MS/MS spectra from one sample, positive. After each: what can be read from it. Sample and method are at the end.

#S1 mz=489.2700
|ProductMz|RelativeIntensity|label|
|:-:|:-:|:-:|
|263.138|0.31|C14H19N2O3+|
|227.139|0.67|C11H19N2O3+|
|199.144|1.00|C10H19N2O2+|
|120.081|0.54|C8H10N+|
|116.071|0.63|C5H10NO2+|
|98.097|0.19|C6H12N+|
|88.076|0.16|C4H10NO+|
|86.097|0.28|C5H12N+|
|72.081|0.17|C4H10N+|
|70.065|0.29|C4H8N+|
Assignment: Tentative composition C25H37N4O6+. Confidence 0.64. Eluted at 2.5 min.

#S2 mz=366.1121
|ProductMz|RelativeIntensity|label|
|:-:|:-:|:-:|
|235.072|0.62|C11H11N2O4+|
|217.061|1.00|C11H9N2O3+|
|207.113|0.68|C11H15N2O2+|
|189.067|0.11||
|161.071|0.24|C9H9N2O+|
|160.043|0.27|C6H10NO2S+|
|134.060|0.19|C8H8NO+|
|120.081|0.29|C8H10N+|
|104.053|0.17|C4H10NS+|
|86.097|0.24|C5H12N+|
Assignment: Tentative composition C16H20N3O5S+. Confidence 0.57. Eluted at 2.5 min.

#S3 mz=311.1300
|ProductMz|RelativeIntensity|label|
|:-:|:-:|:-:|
|311.130|0.54|C19H20ClN2+ precursor|
|295.107|0.03||
|294.104|0.36|C19H17ClN+ (NH3 lost)|
|282.104|0.20|C18H17ClN+ (CH3N lost)|
|279.080|0.05||
|267.081|0.03||
|260.139|0.08||
|259.135|1.00|C19H17N+•|
|258.128|0.08||
|85.029|0.02||
Assignment: Likely Desloratadine, Clc1ccc2c(c1)CCc1cccnc1C2=C1CCNCC1 (C19H19ClN2, [M+H]+). Confidence 0.81. Eluted at 2.5 min.
Ranked candidates for C19H19ClN2 [M+H]+: 0.81 Desloratadine, Clc1ccc2c(c1)CCc1cccnc1C2=C1CCNCC1; 0.04 Clc1ccc2c(c1)CCc1ccncc1C2=C1CCNCC1; 0.15 not listed

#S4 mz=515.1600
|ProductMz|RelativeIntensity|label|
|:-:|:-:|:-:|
|349.085|0.29|C16H17N2O5S+|
|322.076|0.11|C15H16NO5S+|
|321.089|0.20||
|162.056|0.09|C9H8NO2+|
|160.043|1.00|C6H10NO2S+|
|150.058|0.11|C5H12NO2S+|
|116.071|0.09|C5H10NO2+|
|114.037|0.15|C5H8NS+|
|86.097|0.16|C5H12N+|
|70.066|0.13|C4H8N+|
Assignment: Likely formula C24H26N4O7S ([M+H]+, ion C24H27N4O7S+). Confidence 0.80. Eluted at 2.6 min.
Ranked candidates for C24H26N4O7S [M+H]+: 0.39 CC1(C)SC2C(NC(=O)C(NC(=O)C(N)c3ccc(O)cc3)c3ccc(O)cc3)C(=O)N2C1C(=O)O; 0.05 CC1CSC2C(NC(=O)C(NC(=O)C(N)c3ccc(O)cc3)c3ccc(O)cc3)C(=O)N2C1C(=O)O (in silico); 0.04 Cc1ncc(CO)c(C=NC(C(=O)NC2C(=O)N3C2SC(C)(C)C3C(=O)O)c2ccc(O)cc2)c1O; 0.03 Cc1ncc(CO)c(C=NC(C(=O)NC2C(=O)N3C2SCC(C)C3C(=O)O)c2ccc(O)cc2)c1O; 0.49 not listed

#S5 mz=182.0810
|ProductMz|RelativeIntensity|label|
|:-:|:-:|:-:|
|164.071|1.00|C9H10NO2+ (H2O lost)|
|159.969|0.13||
|141.959|0.09||
|136.076|0.85|C8H10NO+ (CH2O2 lost)|
|131.974|0.28||
|123.080|0.05|C8H11O+ (CHNO2 lost)|
|123.044|0.05|C7H7O2+ (C2H5NO lost)|
|113.964|0.57||
|95.049|0.05|C6H7O+ (C3H5NO2 lost)|
|72.937|0.07||
Assignment: Likely formula C9H11NO3 ([M+H]+, ion C9H12NO3+). Confidence 0.90. Eluted at 2.6 min.

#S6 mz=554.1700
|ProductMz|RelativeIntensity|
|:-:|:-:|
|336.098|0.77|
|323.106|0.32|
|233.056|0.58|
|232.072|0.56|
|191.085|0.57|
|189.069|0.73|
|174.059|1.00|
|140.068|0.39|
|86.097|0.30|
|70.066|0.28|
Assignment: By mass alone: 86.097 C5H12N+, 70.066 C4H8N+. Often a marker: 86.097 (leucine or isoleucine immonium), 70.066 (proline immonium); isomers are possible. Eluted at 2.8 min.

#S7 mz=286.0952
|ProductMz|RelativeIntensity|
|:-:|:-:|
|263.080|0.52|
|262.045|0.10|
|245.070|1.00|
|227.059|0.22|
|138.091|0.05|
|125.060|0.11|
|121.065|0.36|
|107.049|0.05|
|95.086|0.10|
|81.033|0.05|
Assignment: By mass alone: 125.060 C7H9O2+, 121.065 C8H9O+, 95.086 C7H11+. Eluted at 2.8 min.

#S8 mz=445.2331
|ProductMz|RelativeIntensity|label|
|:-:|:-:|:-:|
|445.234|0.25|C24H33N2O6+ precursor|
|267.170|0.73|C14H23N2O3+|
|251.148|0.04||
|250.144|1.00|C14H20NO3+|
|249.159|0.06|C14H21N2O2+|
|179.070|0.13|C10H11O3+|
|137.060|0.41|C8H9O2+|
|133.086|0.05||
|89.060|0.09||
|72.081|0.51|C4H10N+|
Assignment: Tentatively JBIR-94, COc1cc(CCC(=O)NCCCCNC(=O)CCc2ccc(O)c(OC)c2)ccc1O (C24H32N2O6, [M+H]+). Class: Phenols. Confidence 0.70. Eluted at 2.8 min.
Ranked candidates for C24H32N2O6 [M+H]+: 0.70 JBIR-94, COc1cc(CCC(=O)NCCCCNC(=O)CCc2ccc(O)c(OC)c2)ccc1O; 0.30 not listed

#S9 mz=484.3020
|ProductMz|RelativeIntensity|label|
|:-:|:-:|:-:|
|484.302|1.00|C24H42N3O7+ precursor|
|466.292|0.07|C24H40N3O6+ (H2O lost)|
|438.296|0.19|C23H40N3O5+ (CH2O2 lost)|
|420.286|0.05|C23H38N3O4+ (CH2O2 + H2O lost)|
|180.102|0.04|C10H14NO2+|
|156.077|0.23|C6H10N3O2+|
|140.068|0.07||
|112.087|0.05|C5H10N3+|
|110.071|0.45|C5H8N3+|
|95.060|0.08|C5H7N2+|
Assignment: Tentative composition C24H42N3O7+. A better scan would help confirm this. Confidence 0.69. Eluted at 2.9 min.

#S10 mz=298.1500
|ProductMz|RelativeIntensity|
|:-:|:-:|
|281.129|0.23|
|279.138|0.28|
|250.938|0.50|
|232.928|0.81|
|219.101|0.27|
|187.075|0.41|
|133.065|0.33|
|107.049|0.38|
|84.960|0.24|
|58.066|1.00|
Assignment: By mass alone: 58.066 C3H8N+. Eluted at 2.9 min.

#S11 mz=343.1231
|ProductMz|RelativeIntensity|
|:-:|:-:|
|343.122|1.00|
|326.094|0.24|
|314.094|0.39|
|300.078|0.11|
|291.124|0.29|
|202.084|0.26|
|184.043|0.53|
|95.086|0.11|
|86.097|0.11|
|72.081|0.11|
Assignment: By mass alone: 95.086 C7H11+, 86.097 C5H12N+, 72.081 C4H10N+. Often a marker: 86.097 (leucine or isoleucine immonium); isomers are possible. Eluted at 3.0 min.

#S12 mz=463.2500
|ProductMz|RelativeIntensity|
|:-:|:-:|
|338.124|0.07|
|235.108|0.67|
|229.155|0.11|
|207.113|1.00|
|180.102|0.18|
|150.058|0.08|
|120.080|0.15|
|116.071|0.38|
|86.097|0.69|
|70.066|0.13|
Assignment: By mass alone: 120.080 C8H10N+, 116.071 C5H10NO2+, 86.097 C5H12N+, 70.066 C4H8N+. Often a marker: 86.097 (leucine or isoleucine immonium); isomers are possible. Eluted at 3.0 min.

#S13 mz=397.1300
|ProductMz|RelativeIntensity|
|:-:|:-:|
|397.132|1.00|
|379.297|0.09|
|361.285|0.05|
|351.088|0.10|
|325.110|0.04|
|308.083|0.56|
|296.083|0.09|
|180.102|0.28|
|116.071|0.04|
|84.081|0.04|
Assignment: Neutral losses: C2H6O to 351.088. By mass alone: 116.071 C5H10NO2+, 84.081 C5H10N+. Candidate ion formulas, none certain: C23H17N4O3+ (score 0.23, explains 85%). Eluted at 3.0 min.

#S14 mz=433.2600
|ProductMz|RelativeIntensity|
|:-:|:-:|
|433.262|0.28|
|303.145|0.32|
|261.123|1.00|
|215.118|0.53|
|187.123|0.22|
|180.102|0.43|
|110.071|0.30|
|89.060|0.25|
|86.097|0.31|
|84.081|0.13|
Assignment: By mass alone: 89.060 C4H9O2+, 86.097 C5H12N+, 84.081 C5H10N+. Often a marker: 89.060 (polyethylene glycol unit), 86.097 (leucine or isoleucine immonium); isomers are possible. Eluted at 3.0 min.

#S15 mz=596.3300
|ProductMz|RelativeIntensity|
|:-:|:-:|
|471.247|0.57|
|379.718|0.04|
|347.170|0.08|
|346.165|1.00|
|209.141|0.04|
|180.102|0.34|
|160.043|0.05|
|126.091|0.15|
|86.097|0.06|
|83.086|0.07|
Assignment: By mass alone: 86.097 C5H12N+, 83.086 C6H11+. Eluted at 3.2 min.

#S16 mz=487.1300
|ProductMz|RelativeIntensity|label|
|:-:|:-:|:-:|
|349.085|0.15||
|311.069|0.11|C13H15N2O5S+|
|294.042|0.11||
|293.059|0.14||
|180.102|0.13|C10H14NO2+|
|162.055|0.11|C9H8NO2+|
|160.043|1.00|C6H10NO2S+|
|122.027|0.12|C3H8NO2S+|
|114.037|0.09|C5H8NS+|
|86.097|0.11|C5H12N+|
Assignment: Tentative composition C19H27N4O7S2+. Confidence 0.69. Eluted at 3.2 min.

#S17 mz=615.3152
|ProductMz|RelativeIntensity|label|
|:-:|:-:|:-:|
|615.316|0.74|C33H44N4NaO6+ precursor|
|490.231|0.23|C26H33N3NaO5+|
|366.154|0.23||
|365.148|0.21||
|325.152|0.34||
|315.167|0.19||
|313.152|0.21||
|202.084|1.00|C10H13NNaO2+|
|190.084|0.27|C9H13NNaO2+|
|148.074|0.25|C7H11NNaO+|
Assignment: Tentatively Urobilinogen, CCC1=C(C)C(Cc2[nH]c(Cc3[nH]c(CC4NC(=O)C(C)=C4CC)c(C)c3CCC(=O)O)c(CCC(=O)O)c2C)NC1=O (C33H44N4O6, [M+Na]+). Confidence 0.68. Eluted at 3.3 min.
Ranked candidates for C33H44N4O6 [M+Na]+: 0.68 Urobilinogen, CCC1=C(C)C(Cc2[nH]c(Cc3[nH]c(CC4NC(=O)C(C)=C4CC)c(C)c3CCC(=O)O)c(CCC(=O)O)c2C)NC1=O; 0.08 CCC1=C(C)C(Cc2[nH]c(Cc3[nH]c(CC4NC(=O)C(CC)=C4C)c(C)c3CCC(=O)O)c(CCC(=O)O)c2C)NC1=O; 0.24 not listed

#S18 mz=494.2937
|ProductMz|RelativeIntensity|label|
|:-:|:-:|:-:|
|494.293|0.22|C27H44NO5S+ precursor|
|415.341|0.13||
|414.337|1.00|C27H44NO2+ (SO3 lost)|
|397.331|0.02||
|396.327|0.30|C27H42NO+ (H2O4S lost)|
|321.748|0.02||
|180.102|0.12|C10H14NO2+|
|168.102|0.03||
|140.068|0.02||
|86.097|0.03||
Assignment: Tentative composition C27H44NO5S+. Confidence 0.74. Eluted at 3.4 min.

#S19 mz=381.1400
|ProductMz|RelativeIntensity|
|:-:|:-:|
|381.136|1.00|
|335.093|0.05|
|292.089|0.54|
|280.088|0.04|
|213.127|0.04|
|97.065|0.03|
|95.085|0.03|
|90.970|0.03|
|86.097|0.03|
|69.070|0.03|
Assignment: By mass alone: 95.085 C7H11+, 86.097 C5H12N+, 69.070 C5H9+. Eluted at 3.4 min.

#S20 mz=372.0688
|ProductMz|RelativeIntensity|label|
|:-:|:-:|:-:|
|256.027|0.19|C10H10NO5S+|
|210.022|0.28|C9H8NO3S+|
|135.059|1.00|C4H11N2OS+|
|133.086|0.10|C6H13O3+|
|118.032|0.40|C4H8NOS+|
|117.048|0.24|C4H9N2S+|
|95.086|0.20|C7H11+|
|89.060|0.28|C4H9O2+|
|76.076|0.70|C3H10NO+|
|58.066|0.40|C3H8N+|
Assignment: Likely formula C14H17N3O5S2 ([M+H]+, ion C14H18N3O5S2+). Confidence 0.77. Eluted at 3.5 min.
Ranked candidates for C14H17N3O5S2 [M+H]+: 0.12 CC(O)CNC(=S)NC(=O)C1=C(O)c2ccccc2S(=O)(=O)N1C (in silico); 0.88 not listed

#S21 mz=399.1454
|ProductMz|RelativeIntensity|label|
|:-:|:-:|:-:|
|399.146|0.30|C22H24ClN2O3+ precursor|
|381.137|1.00|C22H22ClN2O2+ (H2O lost)|
|353.103|0.06|C20H18ClN2O2+ (C2H6O lost)|
|335.094|0.82|C20H16ClN2O+ (C2H8O2 lost)|
|310.098|0.10|C19H17ClNO+ (C3H7NO2 lost)|
|292.088|0.17|C19H15ClN+|
|280.087|0.24|C15H17ClO3+•|
|265.065|0.28|C17H12ClN+•|
|101.060|0.06|C5H9O2+|
|71.086|0.07|C5H11+|
Assignment: [M+H]+ of C22H23ClN2O3; a weak lead is CCOC(=O)N1CCC(=C2c3ccc(Cl)cc3C(O)Cc3cccnc32)CC1 or something close to it. Confidence 0.50. Eluted at 3.5 min.
Ranked candidates for C22H23ClN2O3 [M+H]+: 0.20 CCOC(=O)N1CCC(=C2c3ccc(Cl)cc3C(O)Cc3cccnc32)CC1; 0.08 CCOC(=O)N1CCC(=C2c3ccc(Cl)cc3CC(O)c3cccnc32)CC1; 0.72 not listed

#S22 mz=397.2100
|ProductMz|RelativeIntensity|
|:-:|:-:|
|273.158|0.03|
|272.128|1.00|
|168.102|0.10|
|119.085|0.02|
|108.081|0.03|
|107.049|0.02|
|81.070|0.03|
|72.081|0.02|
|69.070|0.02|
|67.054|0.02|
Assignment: Candidate ion formulas, none certain: C23H29N2O4+ (score 0.10, explains 89%). Eluted at 3.6 min.

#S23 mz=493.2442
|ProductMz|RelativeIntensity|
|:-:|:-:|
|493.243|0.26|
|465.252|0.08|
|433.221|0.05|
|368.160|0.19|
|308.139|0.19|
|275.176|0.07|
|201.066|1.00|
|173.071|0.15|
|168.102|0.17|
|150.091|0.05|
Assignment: By mass alone: 150.091 C9H12NO+. Candidate ion formulas, none certain: C27H33N4O5+ (score 0.11, explains 98%). Eluted at 3.7 min.

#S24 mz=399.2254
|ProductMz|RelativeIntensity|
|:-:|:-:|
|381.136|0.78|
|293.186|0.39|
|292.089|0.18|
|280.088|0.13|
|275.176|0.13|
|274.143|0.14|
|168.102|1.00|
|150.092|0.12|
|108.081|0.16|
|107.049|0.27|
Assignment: By mass alone: 150.092 C9H12NO+, 108.081 C7H10N+. Eluted at 3.7 min.

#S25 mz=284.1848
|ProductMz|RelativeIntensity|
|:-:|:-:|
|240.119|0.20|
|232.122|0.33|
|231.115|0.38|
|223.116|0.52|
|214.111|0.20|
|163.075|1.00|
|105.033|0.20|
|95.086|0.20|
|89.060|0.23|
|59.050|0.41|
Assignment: Tentative composition C15H26NO4+. A better scan would help confirm this. Some main peaks are unassigned, so the spectrum may be mixed. Eluted at 3.8 min.

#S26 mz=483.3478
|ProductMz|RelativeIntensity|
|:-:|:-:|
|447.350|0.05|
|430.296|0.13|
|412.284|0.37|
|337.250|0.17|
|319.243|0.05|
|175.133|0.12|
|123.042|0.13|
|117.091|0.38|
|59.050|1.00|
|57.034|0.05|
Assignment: By mass alone: 59.050 C3H7O+, 57.034 C3H5O+. Eluted at 3.9 min.

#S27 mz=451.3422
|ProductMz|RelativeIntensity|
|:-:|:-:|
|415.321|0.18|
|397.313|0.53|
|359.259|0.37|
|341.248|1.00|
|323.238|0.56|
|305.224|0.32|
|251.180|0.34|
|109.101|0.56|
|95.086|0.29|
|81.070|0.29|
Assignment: The ion is C27H47O5+. This ion alone may not settle the call. Eluted at 4.1 min.

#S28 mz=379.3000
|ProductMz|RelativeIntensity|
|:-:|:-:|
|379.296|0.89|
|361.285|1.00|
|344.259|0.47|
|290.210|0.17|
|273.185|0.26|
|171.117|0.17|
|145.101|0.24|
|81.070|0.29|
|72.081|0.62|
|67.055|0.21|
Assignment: By mass alone: 171.117 C13H15+, 145.101 C11H13+, 81.070 C6H9+, 72.081 C4H10N+, 67.055 C5H7+. Eluted at 4.1 min.

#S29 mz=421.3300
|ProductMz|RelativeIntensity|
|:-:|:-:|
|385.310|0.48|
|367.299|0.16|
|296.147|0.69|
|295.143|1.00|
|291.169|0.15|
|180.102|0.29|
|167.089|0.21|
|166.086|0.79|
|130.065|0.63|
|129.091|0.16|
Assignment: Tentative composition C26H45O4+. A better scan would help confirm this. Some main peaks are unassigned, so the spectrum may be mixed. Eluted at 4.2 min.

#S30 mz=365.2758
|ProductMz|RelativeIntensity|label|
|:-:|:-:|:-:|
|365.276|1.00|C19H38N2NaO3+ precursor|
|347.307|0.08||
|307.271|0.41|C17H36N2NaO+ (C2H2O2 lost)|
|262.214|0.42|C15H29NNaO+|
|240.233|0.21|C15H30NO+|
|126.053|0.49|C4H9NNaO2+|
|95.086|0.08|C7H11+|
|87.044|0.27|C4H7O2+|
|81.070|0.07|C6H9+|
|72.081|0.17|C4H10N+|
Assignment: Likely Lauramidopropyl betaine, CCCCCCCCCCCC(=O)NCCC[N+](C)(C)CC(=O)[O-] or a close isomer (C19H38N2O3, [M+Na]+). Class: Carboxylic acids and derivatives. Confidence 0.87. Eluted at 4.3 min.
Ranked candidates for C19H38N2O3 [M+Na]+: 0.87 Lauramidopropyl betaine, CCCCCCCCCCCC(=O)NCCC[N+](C)(C)CC(=O)[O-]; 0.13 not listed

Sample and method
Species: Homo sapiens
Acquired on: Q Exactive
Sample: extract: ethanol-water (9:1); method: C18 positive ESI, Q Exactive; clinical group: healthy; material: feces
Dataset: Amerindians UrbanizationGradient
MassIVE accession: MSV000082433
